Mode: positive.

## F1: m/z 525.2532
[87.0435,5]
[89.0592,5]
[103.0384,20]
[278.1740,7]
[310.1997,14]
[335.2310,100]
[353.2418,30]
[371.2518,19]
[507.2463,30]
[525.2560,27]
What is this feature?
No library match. No confident formula. Small ions: 103.0384 C4H7O3+, 89.0592 C4H9O2+. Observed at 335 s.

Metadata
Source given for the study: environmental samples
Mass spectrometer: Q Exactive
Preparation in this study: PPL solid-phase extraction of seawater and aerosol samples, methanol elution, LC-MS on Q Exactive.
Extract: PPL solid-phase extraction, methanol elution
Time: bloom 3
Material: seawater dissolved organic matter
Title: IIN - MART2018 Sea Spray Aerosol
Tags: Aerosol, DOM, Sea Spray Aerosol, Non-targted metabolomics
MassIVE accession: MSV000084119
